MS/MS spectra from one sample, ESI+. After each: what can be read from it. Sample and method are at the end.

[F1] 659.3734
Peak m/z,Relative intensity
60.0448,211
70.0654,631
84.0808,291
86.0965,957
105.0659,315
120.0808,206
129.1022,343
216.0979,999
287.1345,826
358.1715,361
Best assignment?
Small ions: 129.1022 C6H13N2O+, 120.0808 C8H10N+, 105.0659 C3H9N2O2+, 86.0965 C5H12N+, 84.0808 C5H10N+, 70.0654 C4H8N+, 60.0448 C2H6NO+. Observed at 175 s.

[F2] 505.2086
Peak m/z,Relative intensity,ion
70.0654,999,C4H8N+
72.0811,148,C4H10N+
84.0809,292,C5H10N+
86.0965,340,C5H12N+
129.1022,452,C6H13N2O+
263.1388,691,C14H19N2O3+
264.1419,180,
328.1265,299,C15H19N3NaO4+
441.2111,316,C21H30N4NaO5+ (CH4OS lost)
505.2081,111,C22H34N4NaO6S+ precursor
What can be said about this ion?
Ion C22H34N4NaO6S+, likely [M+Na]+ of C22H34N4O6S; structure open. This ion alone may not settle the call. Estimated probability 0.90. Observed at 176 s.

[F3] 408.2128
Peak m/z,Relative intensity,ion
84.0444,177,C4H6NO+
86.0965,786,C5H12N+
102.0549,173,C4H8NO2+
120.0808,861,C8H10N+
129.0658,104,C5H9N2O2+
166.0863,999,C9H12NO2+
197.1284,494,C10H17N2O2+
215.1392,819,C10H19N2O3+
225.1235,131,C11H17N2O3+
243.1338,160,C11H19N2O4+
Best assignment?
[M+H]+ of C20H29N3O6; a weak lead is Glu-Ile-Phe, CCC(C)C(NC(=O)C(N)CCC(=O)O)C(=O)NC(Cc1ccccc1)C(=O)O or something close to it. Estimated probability 0.53. Observed at 177 s.
Chance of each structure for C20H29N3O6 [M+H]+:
- Glu-Leu-Phe, CC(C)CC(NC(=O)C(N)CCC(=O)O)C(=O)NC(Cc1ccccc1)C(=O)O 30%
- Glu-Ile-Phe, CCC(C)C(NC(=O)C(N)CCC(=O)O)C(=O)NC(Cc1ccccc1)C(=O)O 28%
- not listed 42%

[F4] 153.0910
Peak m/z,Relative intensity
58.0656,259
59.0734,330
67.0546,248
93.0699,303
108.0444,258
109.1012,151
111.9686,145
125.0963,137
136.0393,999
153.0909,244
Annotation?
Ion formula C9H13O2+; adduct and structure open. Observed at 179 s.

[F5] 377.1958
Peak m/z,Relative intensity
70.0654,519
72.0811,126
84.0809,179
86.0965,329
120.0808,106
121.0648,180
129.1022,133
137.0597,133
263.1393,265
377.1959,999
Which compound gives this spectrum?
Small ions: 129.1022 C6H13N2O+, 121.0648 C8H9O+, 120.0808 C8H10N+, 86.0965 C5H12N+, 84.0809 C5H10N+, 72.0811 C4H10N+, 70.0654 C4H8N+. Observed at 179 s.

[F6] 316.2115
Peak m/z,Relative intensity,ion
60.0812,152,C3H10N+
70.0654,72,C4H8N+
84.0809,104,C5H10N+
85.0285,176,C4H5O2+
86.0965,130,C5H12N+
95.0855,999,C7H11+
113.0961,856,C7H13O+
129.1022,63,
257.1381,94,C13H21O5+ (C3H9N lost)
316.2117,908,C16H30NO5+ precursor
Identity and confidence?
Ion C16H30NO5+, likely [M+H]+ of C16H29NO5; structure open. Estimated probability 0.89. Observed at 180 s.

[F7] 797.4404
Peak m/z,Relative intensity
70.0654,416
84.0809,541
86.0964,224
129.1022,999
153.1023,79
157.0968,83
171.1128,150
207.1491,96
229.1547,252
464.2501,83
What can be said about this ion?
Small ions: 171.1128 C8H15N2O2+, 153.1023 C8H13N2O+, 129.1022 C6H13N2O+, 86.0964 C5H12N+, 84.0809 C5H10N+, 70.0654 C4H8N+. Observed at 181 s.

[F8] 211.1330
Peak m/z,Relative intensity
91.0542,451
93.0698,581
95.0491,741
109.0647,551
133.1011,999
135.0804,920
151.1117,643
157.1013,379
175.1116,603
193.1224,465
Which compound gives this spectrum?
Mass differences fit H2O to 193.1224, 2 H2O to 175.1116, 3 H2O to 157.1013, C2H4O2 to 151.1117. Small ions: 151.1117 C10H15O+, 135.0804 C9H11O+, 133.1011 C10H13+, 109.0647 C7H9O+, 95.0491 C6H7O+, 93.0698 C7H9+, 91.0542 C7H7+. Observed at 181 s.

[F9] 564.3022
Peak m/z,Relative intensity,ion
70.0654,495,C4H8N+
72.0810,238,C4H10N+
86.0965,758,C5H12N+
102.0549,378,C4H8NO2+
120.0808,999,C8H10N+
171.1128,423,C8H15N2O2+
217.1185,372,C9H17N2O4+
265.1544,271,C14H21N2O3+
300.1545,267,
564.3000,212,C25H43N5NaO8+ precursor
Best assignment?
Tentative composition C25H43N5NaO8+. This ion alone may not settle the call. Estimated probability 0.77. Observed at 183 s.

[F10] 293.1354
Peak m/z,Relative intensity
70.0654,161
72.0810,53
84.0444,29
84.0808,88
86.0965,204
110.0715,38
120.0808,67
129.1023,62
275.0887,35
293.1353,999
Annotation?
Candidate ion formulas, none certain: C12H17N6O3+ (score 0.86, explains 93%). The first would be C12H16N6O3 as [M+H]+. Assuming C12H17N6O3+: fragments: 129.1023 C6H13N2O+, 120.0808 C8H10N+, 110.0715 C5H8N3+, 86.0965 C5H12N+, 84.0808 C5H10N+, 84.0444 C4H6NO+, 72.0810 C4H10N+, 70.0654 C4H8N+. Observed at 183 s.

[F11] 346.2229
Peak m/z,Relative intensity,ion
60.0812,231,C3H10N+
70.0654,441,C4H8N+
72.0811,281,C4H10N+
84.0809,396,C5H10N+
85.0285,622,C4H5O2+
86.0965,589,C5H12N+
129.1023,352,
167.1069,247,C10H15O2+
203.1277,318,C10H19O4+
346.2227,999,C17H32NO6+ precursor
Best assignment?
Tentatively the lipid CAR 10:1;O2 (C17H31NO6, [M+H]+). This scan alone may not settle the call. Estimated probability 0.60. Observed at 185 s.

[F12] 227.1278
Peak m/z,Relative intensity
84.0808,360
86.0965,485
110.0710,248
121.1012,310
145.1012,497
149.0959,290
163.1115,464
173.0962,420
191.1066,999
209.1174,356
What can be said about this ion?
Mass differences fit H2O to 209.1174, 2 H2O to 191.1066, 3 H2O to 173.0962, CH2O2 + H2O to 163.1115. Small ions: 163.1115 C11H15O+, 149.0959 C10H13O+, 121.1012 C9H13+, 110.0710 C5H8N3+, 86.0965 C5H12N+, 84.0808 C5H10N+. Observed at 186 s.

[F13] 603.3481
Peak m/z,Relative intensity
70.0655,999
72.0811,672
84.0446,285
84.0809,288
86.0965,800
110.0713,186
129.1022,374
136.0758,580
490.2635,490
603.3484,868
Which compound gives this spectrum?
Small ions: 136.0758 C8H10NO+, 129.1022 C6H13N2O+, 110.0713 C5H8N3+, 86.0965 C5H12N+, 84.0809 C5H10N+, 84.0446 C4H6NO+, 72.0811 C4H10N+, 70.0655 C4H8N+. Candidate ion formulas, none certain: C29H51N2O11+ (score 0.31, explains 96%). Observed at 187 s.

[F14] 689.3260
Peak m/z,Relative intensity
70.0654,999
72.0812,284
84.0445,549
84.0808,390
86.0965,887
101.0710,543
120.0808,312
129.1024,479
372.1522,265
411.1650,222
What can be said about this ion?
Small ions: 129.1024 C6H13N2O+, 120.0808 C8H10N+, 101.0710 C4H9N2O+, 86.0965 C5H12N+, 84.0808 C5H10N+, 84.0445 C4H6NO+, 72.0812 C4H10N+, 70.0654 C4H8N+. Observed at 188 s.

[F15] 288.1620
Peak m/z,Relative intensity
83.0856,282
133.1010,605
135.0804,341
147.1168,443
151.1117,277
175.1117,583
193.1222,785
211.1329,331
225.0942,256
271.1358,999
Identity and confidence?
Mass differences fit NH3 to 271.1358. Candidate ion formulas, none certain: C14H26NO3S+ (score 0.88, explains 96%). Assuming C14H26NO3S+: peaks explained: 271.1358 C14H23O3S+, 225.0942 C12H17O2S+, 211.1329 C12H19O3+, 193.1222 C12H17O2+, 175.1117 C12H15O+, 151.1117 C10H15O+, 147.1168 C11H15+, 135.0804 C9H11O+, 133.1010 C10H13+, 83.0856 C6H11+. Observed at 189 s.

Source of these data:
Source: Homo sapiens
MS platform: Q Exactive
Preparation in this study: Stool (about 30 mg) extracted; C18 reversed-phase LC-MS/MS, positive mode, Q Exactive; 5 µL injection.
Clinical group: inflammatory bowel disease
Method: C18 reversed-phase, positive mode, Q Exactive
Material: feces
Title: SEED - Hyperbaric
